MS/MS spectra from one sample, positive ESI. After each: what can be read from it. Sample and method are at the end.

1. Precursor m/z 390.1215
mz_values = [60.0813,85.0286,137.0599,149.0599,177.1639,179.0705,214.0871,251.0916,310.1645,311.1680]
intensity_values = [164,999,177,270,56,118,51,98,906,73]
label = ["C3H10N+","C4H5O2+","C8H9O2+","C9H9O2+","C13H21+","C10H11O3+","C13H12NO2+ loss of C3H12O6S","C13H15O5+ loss of C3H9NO3S","C16H24NO5+ loss of SO3",""]
Result: C16H24NO8S+; most likely C16H23NO8S as [M+H]+. No structure assigned. Retention time: 1.9 min.
Ranked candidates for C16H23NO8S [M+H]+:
C[N+](C)(C)CC(CC(=O)[O-])OC(=O)CCc1cccc(OS(=O)(=O)O)c1 (in silico) 0.16
not listed 0.84

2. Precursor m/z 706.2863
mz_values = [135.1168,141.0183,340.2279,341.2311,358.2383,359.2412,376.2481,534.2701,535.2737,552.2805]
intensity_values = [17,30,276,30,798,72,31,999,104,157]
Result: Candidate ion formulas, none certain: C38H44NO12+ 0.31; C26H48N3O19+ 0.11. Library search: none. Retention time: 2.2 min.

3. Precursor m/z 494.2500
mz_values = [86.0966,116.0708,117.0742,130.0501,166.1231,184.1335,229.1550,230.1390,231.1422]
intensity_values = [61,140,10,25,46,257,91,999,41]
label = ["C5H12N+","C5H10NO2+","","","C10H16NO+","C10H18NO2+","C11H21N2O3+","C11H20NO4+",""]
Result: Ion formula probably C24H36N3O8+. Retention time: 1.3 min.

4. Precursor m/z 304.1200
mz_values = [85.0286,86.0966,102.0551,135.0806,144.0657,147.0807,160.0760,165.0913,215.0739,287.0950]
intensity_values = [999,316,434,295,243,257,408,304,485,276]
label = ["C4H5O2+","C5H12N+","C4H8NO2+","C9H11O+ loss of C4H11NO4S","C6H10NO3+ loss of C7H12O2S","C10H11O+ loss of C3H11NO4S","C10H10NO+ loss of C3H12O4S","C10H13O2+ loss of C3H9NO3S","C10H15O3S+ loss of C3H7NO2","C13H19O5S+ loss of NH3"]
Result: Ion formula probably C13H22NO5S+. Retention time: 2.2 min.

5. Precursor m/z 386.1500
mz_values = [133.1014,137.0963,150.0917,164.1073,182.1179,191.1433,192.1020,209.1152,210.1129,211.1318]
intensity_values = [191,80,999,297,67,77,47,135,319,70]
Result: Ion formula probably C16H26NaO9+. What was isolated is the M+1 isotope of that ion. Retention time: 2.6 min.

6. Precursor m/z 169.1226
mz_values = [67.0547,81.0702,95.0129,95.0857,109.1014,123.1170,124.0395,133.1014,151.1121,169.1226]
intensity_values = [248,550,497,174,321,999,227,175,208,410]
label = ["C5H7+ loss of C5H10O2","C6H9+ loss of C4H8O2","","C7H11+ loss of C3H6O2","C8H13+ loss of C2H4O2","C9H15+ loss of CH2O2","","C10H13+ loss of 2 H2O","C10H15O+ loss of H2O","precursor"]
Result: C10H17O2+; most likely C10H16O2 as [M+H]+. No structure assigned. Retention time: 3.4 min.

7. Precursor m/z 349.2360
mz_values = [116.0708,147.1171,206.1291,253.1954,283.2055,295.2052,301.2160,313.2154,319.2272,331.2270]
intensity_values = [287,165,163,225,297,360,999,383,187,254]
label = ["","C11H15+","","C19H25+ loss of C2H8O4","C20H27O+ loss of CH6O3","C21H27O+ loss of 3 H2O","C20H29O2+ loss of CH4O2","C21H29O2+ loss of 2 H2O","C20H31O3+ loss of CH2O","C21H31O3+ loss of H2O"]
Result: [M+H]+ of C21H32O4; best candidate, uncertain: Alfadolone, CC12CC(=O)C3C(CCC4CC(O)CCC43C)C1CCC2C(=O)CO. Retention time: 3.2 min.
Ranked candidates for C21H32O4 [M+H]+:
Alfadolone, CC12CC(=O)C3C(CCC4CC(O)CCC43C)C1CCC2C(=O)CO 0.58
CC(=O)C1(O)CCC2C3CCC4CC(O)CCC4(C)C3C(=O)CC21C 0.07
CC12CCCCC1CCC1C2C2CC3(C(O)O2)C(C(=O)CO)CCC13 0.05
CC12CCC(O)CC1CCC1C2C(=O)CC2(C)C1CCC(=O)C2(C)O 0.04
not listed 0.26

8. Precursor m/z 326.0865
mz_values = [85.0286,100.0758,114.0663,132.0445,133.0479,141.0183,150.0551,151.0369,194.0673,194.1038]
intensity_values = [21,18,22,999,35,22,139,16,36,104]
label = ["","","","C8H6NO+ loss of C6H10O7","","","C8H8NO2+ loss of C6H8O6","","",""]
Result: Ion formula probably C14H16NO8+. Likely class: Organooxygen compounds. Retention time: 0.6 min.

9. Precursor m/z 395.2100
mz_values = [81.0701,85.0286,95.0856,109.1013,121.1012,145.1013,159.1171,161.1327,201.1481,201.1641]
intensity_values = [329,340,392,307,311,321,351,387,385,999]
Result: By mass alone: 161.1327 C12H17+, 159.1171 C12H15+, 145.1013 C11H13+, 121.1012 C9H13+, 109.1013 C8H13+, 95.0856 C7H11+, 85.0286 C4H5O2+, 81.0701 C6H9+. Candidate ion formulas, none certain: C18H35O7S+ 0.14. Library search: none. Retention time: 3.0 min.

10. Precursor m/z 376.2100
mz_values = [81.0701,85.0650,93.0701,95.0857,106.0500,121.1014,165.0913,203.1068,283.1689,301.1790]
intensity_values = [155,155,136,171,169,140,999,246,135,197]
label = ["C6H9+","C5H9O+","C7H9+","C7H11+","C3H8NO3+","C9H13+","C10H13O2+","C13H15O2+ loss of C8H15NO3","C19H23O2+ loss of C2H7NO3","C19H25O3+ loss of C2H5NO2"]
Result: Ion formula probably C21H30NO5+. Another ion of the same compound would help confirm this. Retention time: 3.8 min.

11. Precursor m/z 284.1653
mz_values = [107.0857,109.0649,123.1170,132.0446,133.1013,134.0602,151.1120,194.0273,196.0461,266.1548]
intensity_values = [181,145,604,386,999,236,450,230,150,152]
label = ["C8H11+ loss of C10H11NO2","C7H9O+ loss of C11H13NO","C9H15+ loss of C9H7NO2","C8H6NO+ loss of C10H16O","C10H13+ loss of C8H9NO2","C8H8NO+ loss of C10H14O","C10H15O+ loss of C8H7NO","","","C18H20NO+ loss of H2O"]
Result: C18H22NO2+; most likely C18H21NO2 as [M+H]+. No structure assigned. Retention time: 0.9 min.

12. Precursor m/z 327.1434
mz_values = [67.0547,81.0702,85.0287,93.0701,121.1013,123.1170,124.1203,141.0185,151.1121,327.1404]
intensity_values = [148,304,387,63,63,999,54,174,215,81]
label = ["C5H7+","C6H9+","C4H5O2+","C7H9+","C9H13+","C9H15+","","C6H5O4+ loss of C10H18O3","C10H15O+ loss of C6H8O6","precursor"]
Result: Ion formula probably C16H23O7+. Retention time: 3.4 min.

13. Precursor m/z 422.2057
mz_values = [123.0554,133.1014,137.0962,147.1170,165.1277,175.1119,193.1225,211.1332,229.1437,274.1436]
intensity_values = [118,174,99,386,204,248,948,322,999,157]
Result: By mass alone: 165.1277 C11H17O+, 147.1170 C11H15+, 137.0962 C9H13O+, 133.1014 C10H13+, 123.0554 C6H7N2O+. Formula: undetermined. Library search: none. Retention time: 3.2 min.

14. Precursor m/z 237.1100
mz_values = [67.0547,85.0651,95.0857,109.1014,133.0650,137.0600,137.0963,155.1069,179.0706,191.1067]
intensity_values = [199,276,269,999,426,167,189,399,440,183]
label = ["C5H7+ loss of C6H11NaO4","C5H9O+ loss of C6H9NaO3","C7H11+ loss of C4H7NaO4","C8H13+ loss of C3H5NaO4","C9H9O+ loss of C2H9NaO3","C8H9O2+ loss of C3H9NaO2","C9H13O+ loss of C2H5NaO3","C9H15O2+ loss of C2H3NaO2","",""]
Result: C11H18NaO4+; most likely C11H18O4 as [M+Na]+. No structure assigned. Another ion of the same compound would help confirm this. Retention time: 2.5 min.

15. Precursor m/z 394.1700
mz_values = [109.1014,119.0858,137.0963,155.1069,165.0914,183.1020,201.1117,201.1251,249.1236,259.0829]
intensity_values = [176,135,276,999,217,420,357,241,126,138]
label = ["C8H13+","C9H11+","C9H13O+","C9H15O2+","C10H13O2+","C10H15O3+","C10H17O4+ loss of C6H11NO6","","","C11H15O7+ loss of C5H13NO3"]
Result: Ion formula probably C16H28NO10+. Retention time: 2.3 min.

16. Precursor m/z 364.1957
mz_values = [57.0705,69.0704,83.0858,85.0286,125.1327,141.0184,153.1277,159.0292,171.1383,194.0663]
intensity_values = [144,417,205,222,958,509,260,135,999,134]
label = ["C4H9+","C5H9+","C6H11+","C4H5O2+","C9H17+","C6H5O4+","C10H17O+","C6H7O5+","C10H19O2+ loss of C6H11NO6","C6H12NO6+ loss of C10H18O2"]
Result: C16H30NO8+; most likely C16H26O8 as [M+NH4]+. No structure assigned. A better scan would help confirm this. Retention time: 3.5 min.

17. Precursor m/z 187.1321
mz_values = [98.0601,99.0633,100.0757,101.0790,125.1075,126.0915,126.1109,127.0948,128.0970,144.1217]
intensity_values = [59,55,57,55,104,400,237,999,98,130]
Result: By mass alone: 126.0915 C7H12NO+, 125.1075 C7H13N2+. Formula: undetermined. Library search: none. Retention time: 0.8 min.

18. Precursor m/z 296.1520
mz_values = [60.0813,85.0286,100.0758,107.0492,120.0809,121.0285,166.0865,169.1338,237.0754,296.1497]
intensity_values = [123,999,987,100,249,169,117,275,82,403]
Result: By mass alone: 169.1338 C9H17N2O+, 120.0809 C8H10N+, 107.0492 C7H7O+, 100.0758 C5H10NO+, 85.0286 C4H5O2+, 60.0813 C3H10N+. Possible markers: 120.0809 (phenylalanine immonium), 85.0286 (the acylcarnitine marker). Candidate ion formulas, none certain: C12H26NO5S+ 0.17. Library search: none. Retention time: 0.7 min.

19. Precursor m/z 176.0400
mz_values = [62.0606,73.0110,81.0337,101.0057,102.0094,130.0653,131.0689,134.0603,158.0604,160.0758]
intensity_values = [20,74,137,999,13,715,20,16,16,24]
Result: By mass alone: 130.0653 C9H8N+. Possible markers: 130.0653 (indole methylene). Formula: undetermined. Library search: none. Retention time: 0.8 min.

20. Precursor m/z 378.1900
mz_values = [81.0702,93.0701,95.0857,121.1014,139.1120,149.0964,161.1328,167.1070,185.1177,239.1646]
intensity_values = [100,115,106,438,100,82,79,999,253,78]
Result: By mass alone: 161.1328 C12H17+, 149.0964 C10H13O+, 139.1120 C9H15O+, 121.1014 C9H13+, 95.0857 C7H11+, 93.0701 C7H9+, 81.0702 C6H9+. Candidate ion formulas, none certain: C20H28NO6+ 0.22. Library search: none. Retention time: 2.6 min.

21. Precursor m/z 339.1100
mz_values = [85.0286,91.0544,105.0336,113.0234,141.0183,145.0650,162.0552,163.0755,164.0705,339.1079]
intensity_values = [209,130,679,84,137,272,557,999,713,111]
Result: By mass alone: 113.0234 C5H5O3+, 91.0544 C7H7+, 85.0286 C4H5O2+. Formula: undetermined. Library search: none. Retention time: 1.8 min.

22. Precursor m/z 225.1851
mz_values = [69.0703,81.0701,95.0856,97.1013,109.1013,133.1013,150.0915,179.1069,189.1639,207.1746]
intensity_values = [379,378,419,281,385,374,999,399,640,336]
label = ["C5H9+ loss of C9H16O2","C6H9+ loss of C8H16O2","C7H11+ loss of C7H14O2","C7H13+ loss of C7H12O2","C8H13+ loss of C6H12O2","","","","C14H21+ loss of 2 H2O","C14H23O+ loss of H2O"]
Result: The ion is C14H25O2+. Retention time: 3.9 min.

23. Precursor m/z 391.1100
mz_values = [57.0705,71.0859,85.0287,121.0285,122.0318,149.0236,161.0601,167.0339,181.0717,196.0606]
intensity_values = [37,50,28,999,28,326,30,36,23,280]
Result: Candidate ion formulas, none certain: C13H19N4O10+ 0.45. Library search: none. Retention time: 1.0 min.

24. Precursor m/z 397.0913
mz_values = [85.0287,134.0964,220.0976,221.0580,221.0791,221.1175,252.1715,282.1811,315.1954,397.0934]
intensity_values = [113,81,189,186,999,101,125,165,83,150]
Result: Mass differences fit C6H8O6 to 221.0580. By mass alone: 134.0964 C9H12N+, 85.0287 C4H5O2+. Formula: undetermined. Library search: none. Retention time: 2.3 min.

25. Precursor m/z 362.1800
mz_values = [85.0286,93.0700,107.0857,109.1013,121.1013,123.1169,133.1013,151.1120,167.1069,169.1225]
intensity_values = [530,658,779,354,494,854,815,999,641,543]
label = ["C4H5O2+","C7H9+","C8H11+","C8H13+","C9H13+","C9H15+","C10H13+","C10H15O+","C10H15O2+ loss of C6H13NO6","C10H17O2+ loss of C6H11NO6"]
Result: Ion formula probably C16H28NO8+. Another ion of the same compound would help confirm this. Retention time: 2.1 min.

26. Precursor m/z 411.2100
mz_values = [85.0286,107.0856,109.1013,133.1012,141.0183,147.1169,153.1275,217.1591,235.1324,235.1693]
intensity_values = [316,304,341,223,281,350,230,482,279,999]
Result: By mass alone: 153.1275 C10H17O+, 147.1169 C11H15+, 133.1012 C10H13+, 109.1013 C8H13+, 107.0856 C8H11+, 85.0286 C4H5O2+. Formula: undetermined. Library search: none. Retention time: 3.0 min.

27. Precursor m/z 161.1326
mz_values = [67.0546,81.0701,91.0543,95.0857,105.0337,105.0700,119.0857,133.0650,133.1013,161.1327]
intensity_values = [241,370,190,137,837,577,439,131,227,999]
label = ["C5H7+ loss of C7H10","C6H9+ loss of C6H8","C7H7+ loss of C5H10","C7H11+ loss of C5H6","","C8H9+ loss of C4H8","C9H11+ loss of C3H6","","C10H13+ loss of C2H4","precursor"]
Result: Ion formula probably C12H17+. Retention time: 3.0 min.

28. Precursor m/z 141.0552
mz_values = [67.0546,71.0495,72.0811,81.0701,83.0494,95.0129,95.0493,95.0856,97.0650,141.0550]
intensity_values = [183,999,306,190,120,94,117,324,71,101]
label = ["C5H7+ loss of C2H2O3","C4H7O+ loss of C3H2O2","","","C5H7O+ loss of C2H2O2","C5H3O2+ loss of C2H6O","C6H7O+ loss of CH2O2","","C6H9O+ loss of CO2","precursor"]
Result: C7H9O3+; most likely C7H8O3 as [M+H]+. No structure assigned. Retention time: 1.1 min.

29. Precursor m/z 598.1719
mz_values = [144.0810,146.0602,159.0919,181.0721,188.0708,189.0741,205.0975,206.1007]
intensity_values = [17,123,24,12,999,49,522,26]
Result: Formula: undetermined. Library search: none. Retention time: 1.1 min.

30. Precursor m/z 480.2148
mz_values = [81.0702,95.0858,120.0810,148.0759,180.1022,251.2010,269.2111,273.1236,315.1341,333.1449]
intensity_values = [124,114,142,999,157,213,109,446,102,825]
label = ["C6H9+","C7H11+","C8H10N+","C9H10NO+","C10H14NO2+","","","C15H17N2O3+","C17H19N2O4+ loss of C9H11NO2","C17H21N2O5+ loss of C9H9NO"]
Result: Ion formula probably C26H30N3O6+. Retention time: 3.7 min.

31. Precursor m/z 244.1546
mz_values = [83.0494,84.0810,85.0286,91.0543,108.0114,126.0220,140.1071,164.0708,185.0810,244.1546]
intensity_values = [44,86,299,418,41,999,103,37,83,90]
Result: The ion is C12H22NO4+. Much of the strong signal is not assigned to this ion. Retention time: 0.9 min.

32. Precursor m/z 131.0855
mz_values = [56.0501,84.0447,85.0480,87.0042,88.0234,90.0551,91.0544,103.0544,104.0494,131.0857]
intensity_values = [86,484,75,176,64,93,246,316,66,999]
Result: Ion formula probably C10H11+. Possibly formed in the source. Retention time: 3.3 min.

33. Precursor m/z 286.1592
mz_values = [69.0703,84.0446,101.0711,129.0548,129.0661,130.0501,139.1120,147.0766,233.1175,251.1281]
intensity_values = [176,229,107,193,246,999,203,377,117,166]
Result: By mass alone: 139.1120 C9H15O+, 129.0661 C5H9N2O2+, 101.0711 C4H9N2O+, 84.0446 C4H6NO+, 69.0703 C5H9+. Possible markers: 84.0446 (glutamate or glutamine fragment). Formula: undetermined. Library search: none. Retention time: 3.3 min.

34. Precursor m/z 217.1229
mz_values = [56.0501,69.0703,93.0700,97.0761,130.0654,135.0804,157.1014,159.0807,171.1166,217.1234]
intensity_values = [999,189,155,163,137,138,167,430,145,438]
label = ["","C5H9+ loss of C9H8O2","C7H9+ loss of C7H8O2","","","C9H11O+ loss of C5H6O","C12H13+ loss of C2H4O2","C11H11O+ loss of C3H6O","C13H15+ loss of CH2O2","precursor"]
Result: Ion formula probably C14H17O2+. Retention time: 4.5 min.
Ranked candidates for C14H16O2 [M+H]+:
Acylfulvene, CC1=CC2=C(C)C3(CC3)C(C)(O)C(=O)C2=C1 0.22
not listed 0.78

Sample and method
Source: Homo sapiens
Acquired on: Q Exactive
Material: urine
Extract: methanol
Clinical group: healthy
Method: C18 positive ESI, Q Exactive
Study: Amerindians UrbanizationGradient
Tags: feces, urine, skin, urban
